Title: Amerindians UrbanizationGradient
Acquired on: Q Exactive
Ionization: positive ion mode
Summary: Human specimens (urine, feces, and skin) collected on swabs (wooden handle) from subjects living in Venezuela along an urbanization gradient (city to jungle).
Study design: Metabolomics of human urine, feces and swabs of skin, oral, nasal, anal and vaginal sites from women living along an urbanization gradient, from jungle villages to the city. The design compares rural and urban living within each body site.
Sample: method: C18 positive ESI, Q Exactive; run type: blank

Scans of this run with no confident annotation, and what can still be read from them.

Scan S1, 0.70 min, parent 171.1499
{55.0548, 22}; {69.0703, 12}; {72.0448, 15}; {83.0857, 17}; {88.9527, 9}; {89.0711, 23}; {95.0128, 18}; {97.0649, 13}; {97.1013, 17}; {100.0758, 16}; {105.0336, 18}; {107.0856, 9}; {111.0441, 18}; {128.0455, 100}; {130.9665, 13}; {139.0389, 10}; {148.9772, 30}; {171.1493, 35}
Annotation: Tentative composition C9H19N2O+. Some main peaks are unassigned, so the spectrum may be mixed.

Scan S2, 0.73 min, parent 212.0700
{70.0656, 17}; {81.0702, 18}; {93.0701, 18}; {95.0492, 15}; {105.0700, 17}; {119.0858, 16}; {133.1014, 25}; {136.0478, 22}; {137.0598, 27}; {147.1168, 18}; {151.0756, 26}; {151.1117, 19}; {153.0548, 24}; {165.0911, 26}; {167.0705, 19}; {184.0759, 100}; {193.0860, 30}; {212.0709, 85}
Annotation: Candidate ion formulas, none certain: C13H10NO2+, score 0.24. Neutral losses: CO to 184.0759. Small ions: 153.0548 C8H9O3+, 133.1014 C10H13+, 119.0858 C9H11+, 105.0700 C8H9+, 95.0492 C6H7O+, 93.0701 C7H9+, 81.0702 C6H9+, 70.0656 C4H8N+. Commonly read as 70.0656 (proline immonium), though other structures fit.

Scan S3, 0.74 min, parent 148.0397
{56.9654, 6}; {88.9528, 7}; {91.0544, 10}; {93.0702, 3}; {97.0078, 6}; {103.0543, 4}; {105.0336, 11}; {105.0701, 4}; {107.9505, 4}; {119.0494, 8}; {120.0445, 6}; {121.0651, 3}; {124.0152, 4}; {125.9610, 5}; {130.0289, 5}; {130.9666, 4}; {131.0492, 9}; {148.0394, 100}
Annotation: C8H6NO2+; most likely C8H5NO2 as [M+H]+. No structure assigned.
